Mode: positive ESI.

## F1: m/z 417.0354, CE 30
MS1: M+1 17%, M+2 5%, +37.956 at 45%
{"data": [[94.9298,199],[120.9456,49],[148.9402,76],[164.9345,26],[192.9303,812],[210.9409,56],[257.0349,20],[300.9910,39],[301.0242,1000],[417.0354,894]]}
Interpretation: Likely inorganic or metal-containing ion. Elutes at 409 s.

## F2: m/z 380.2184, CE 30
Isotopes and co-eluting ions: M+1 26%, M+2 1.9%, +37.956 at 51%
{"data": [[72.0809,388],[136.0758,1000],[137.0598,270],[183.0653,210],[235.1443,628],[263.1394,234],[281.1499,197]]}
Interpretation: Peaks explained: 235.1443 C13H19N2O2+, 136.0758 C8H10NO+, 72.0809 C4H10N+. Tentatively Val-tyr-val, CC(C)C(N)C(=O)NC(Cc1ccc(O)cc1)C(=O)NC(C(=O)O)C(C)C or a related isomer (C19H29N3O5, [M+H]+). Elutes at 406 s.
Chance of each structure for C19H29N3O5 [M+H]+: Val-tyr-val, CC(C)C(N)C(=O)NC(Cc1ccc(O)cc1)C(=O)NC(C(=O)O)C(C)C, p=0.60 | Tyr-Val-Val, CC(C)C(NC(=O)C(NC(=O)C(N)Cc1ccc(O)cc1)C(C)C)C(=O)O, p=0.03 | none of these, p=0.37

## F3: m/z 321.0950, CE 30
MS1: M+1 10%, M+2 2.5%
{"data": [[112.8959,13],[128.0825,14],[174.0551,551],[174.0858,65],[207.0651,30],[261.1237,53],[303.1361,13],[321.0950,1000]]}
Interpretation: No annotation. Elutes at 402 s.

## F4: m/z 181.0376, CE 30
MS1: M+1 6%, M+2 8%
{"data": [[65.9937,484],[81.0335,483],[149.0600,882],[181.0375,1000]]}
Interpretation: Ion formula C6H10KN2O2+; adduct and structure open. Another ion of the same compound would help confirm this. Elutes at 403 s.

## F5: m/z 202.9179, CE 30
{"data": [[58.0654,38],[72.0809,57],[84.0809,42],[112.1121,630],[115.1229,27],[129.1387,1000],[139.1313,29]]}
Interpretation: No confident match or formula. The spectrum may be mixed. Elutes at 406 s.

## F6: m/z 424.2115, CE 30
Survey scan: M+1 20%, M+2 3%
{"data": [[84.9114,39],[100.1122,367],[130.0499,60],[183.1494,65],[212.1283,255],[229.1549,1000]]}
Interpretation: Fragments with one fitting formula: 130.0499 C5H8NO3+, 100.1122 C6H14N+. Candidate ion formulas, none certain: C17H34N3O7S+, score 0.25. Elutes at 401 s.

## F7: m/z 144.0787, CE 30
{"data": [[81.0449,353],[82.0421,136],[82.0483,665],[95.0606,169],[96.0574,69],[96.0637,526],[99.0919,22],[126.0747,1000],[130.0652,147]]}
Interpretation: Fragments with one fitting formula: 95.0606 C5H7N2+, 81.0449 C4H5N2+. The spectrum may be mixed. Elutes at 403 s.

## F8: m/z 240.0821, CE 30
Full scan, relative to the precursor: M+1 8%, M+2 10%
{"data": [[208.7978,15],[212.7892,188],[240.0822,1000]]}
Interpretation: Ion formula C10H19KNOS+; adduct and structure open. Another ion of the same compound would help confirm this. Elutes at 407 s.

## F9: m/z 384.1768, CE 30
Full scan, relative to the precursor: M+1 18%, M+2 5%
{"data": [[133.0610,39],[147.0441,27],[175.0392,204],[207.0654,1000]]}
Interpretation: Main product ions: 207.0654 C11H11O4+, 175.0392 C10H7O3+. Best ion formula, uncertain: C17H26N3O7+. Elutes at 401 s.

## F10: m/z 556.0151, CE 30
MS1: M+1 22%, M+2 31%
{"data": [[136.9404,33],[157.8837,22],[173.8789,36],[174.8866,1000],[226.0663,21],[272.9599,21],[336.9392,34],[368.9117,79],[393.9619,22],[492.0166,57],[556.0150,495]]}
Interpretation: Likely inorganic or metal-containing ion. Elutes at 412 s.

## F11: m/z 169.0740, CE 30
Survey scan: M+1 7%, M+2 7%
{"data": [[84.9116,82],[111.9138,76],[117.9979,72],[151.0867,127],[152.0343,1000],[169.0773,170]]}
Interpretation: Ion formula C6H14KN2O+; adduct and structure open. Another ion of the same compound would help confirm this. Elutes at 404 s.

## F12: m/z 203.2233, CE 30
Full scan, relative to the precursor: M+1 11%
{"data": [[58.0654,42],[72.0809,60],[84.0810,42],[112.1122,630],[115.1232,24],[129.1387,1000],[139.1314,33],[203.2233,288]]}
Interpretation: C10H27N4+; most likely C10H26N4 as [M+H]+. No structure assigned. Class: Organonitrogen compounds. Elutes at 405 s.
Chance of each structure for C10H26N4 [M+H]+: Spermine, NCCCNCCCCNCCCN, p=0.30 | none of these, p=0.70

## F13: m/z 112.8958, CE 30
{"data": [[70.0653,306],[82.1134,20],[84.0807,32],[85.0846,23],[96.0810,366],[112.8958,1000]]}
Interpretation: No annotation. Elutes at 403 s.

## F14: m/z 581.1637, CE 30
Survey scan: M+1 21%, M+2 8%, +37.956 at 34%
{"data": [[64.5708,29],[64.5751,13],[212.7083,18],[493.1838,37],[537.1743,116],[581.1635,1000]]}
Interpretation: Precursor loses CO2 to 537.1743. C25H34KO13+; most likely C25H34O13 as [M+K]+. No structure assigned. Another ion of the same compound would help confirm this. Elutes at 406 s.

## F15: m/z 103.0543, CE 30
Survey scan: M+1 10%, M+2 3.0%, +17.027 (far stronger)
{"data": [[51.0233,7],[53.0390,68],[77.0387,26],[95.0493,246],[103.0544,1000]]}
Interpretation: Assigned ions: 77.0387 C6H5+, 53.0390 C4H5+. Ion formula C8H7+; adduct and structure open. May be an in-source fragment. Elutes at 405 s.

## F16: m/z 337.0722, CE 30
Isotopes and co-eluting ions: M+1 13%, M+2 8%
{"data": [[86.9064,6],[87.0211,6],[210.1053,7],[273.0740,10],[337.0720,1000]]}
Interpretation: Ion formula C11H22KO7S+; adduct and structure open. Another ion of the same compound would help confirm this. Elutes at 410 s.

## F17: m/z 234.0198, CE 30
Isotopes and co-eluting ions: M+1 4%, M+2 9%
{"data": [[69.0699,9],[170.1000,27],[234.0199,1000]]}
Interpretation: Ion formula C6H13KNO4S+; adduct and structure open. Another ion of the same compound would help confirm this. Elutes at 401 s.

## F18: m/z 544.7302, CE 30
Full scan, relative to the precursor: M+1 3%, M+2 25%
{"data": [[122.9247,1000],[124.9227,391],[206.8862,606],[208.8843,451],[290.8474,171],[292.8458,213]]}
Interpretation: Likely inorganic or metal-containing ion. Elutes at 409 s.

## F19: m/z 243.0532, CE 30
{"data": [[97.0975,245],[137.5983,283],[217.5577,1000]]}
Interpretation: Ion formula C11H12KN2O2+; adduct and structure open. Another ion of the same compound would help confirm this. The spectrum may be mixed. Elutes at 406 s.

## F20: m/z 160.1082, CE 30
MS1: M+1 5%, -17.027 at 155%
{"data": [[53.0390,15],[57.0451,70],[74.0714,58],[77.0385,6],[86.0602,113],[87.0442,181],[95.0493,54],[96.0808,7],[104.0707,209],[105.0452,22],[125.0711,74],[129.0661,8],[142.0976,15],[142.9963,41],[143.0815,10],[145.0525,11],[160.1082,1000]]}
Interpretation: Precursor loses H2O + NH3 to 125.0711. Assigned ions: 125.0711 C6H9N2O+, 104.0707 C4H10NO2+, 87.0442 C4H7O2+, 86.0602 C4H8NO+. [M+H]+ of C6H13N3O2, probably 4-[(N'-methylcarbamimidoyl)amino]butanoic acid, CN=C(N)NCCCC(=O)O. Class: Carboxylic acids and derivatives. Elutes at 410 s.
Chance of each structure for C6H13N3O2 [M+H]+: 4-[(N'-methylcarbamimidoyl)amino]butanoic acid, CN=C(N)NCCCC(=O)O, p=0.74 | none of these, p=0.26

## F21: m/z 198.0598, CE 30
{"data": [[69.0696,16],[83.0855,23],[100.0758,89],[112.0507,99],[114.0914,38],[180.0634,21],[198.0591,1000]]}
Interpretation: Fragments with one fitting formula: 100.0758 C5H10NO+, 83.0855 C6H11+, 69.0696 C5H9+. The spectrum may be mixed. Elutes at 401 s.

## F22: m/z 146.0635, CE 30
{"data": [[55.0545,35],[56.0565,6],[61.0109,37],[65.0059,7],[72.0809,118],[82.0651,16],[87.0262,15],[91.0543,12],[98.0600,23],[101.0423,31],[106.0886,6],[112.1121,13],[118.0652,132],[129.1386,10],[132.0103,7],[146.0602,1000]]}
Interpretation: Fragments with one fitting formula: 98.0600 C5H8NO+, 72.0809 C4H10N+, 55.0545 C4H7+. The spectrum may be mixed. Elutes at 403 s.

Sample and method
Sample origin: Arabidopsis thaliana
MS platform: Thermo Q Exactive HF hybrid Orbitrap
Method: HILIC amide, positive mode
Material: plant tissue
Project: Arabidopsis Nit1 knockout metabolomics
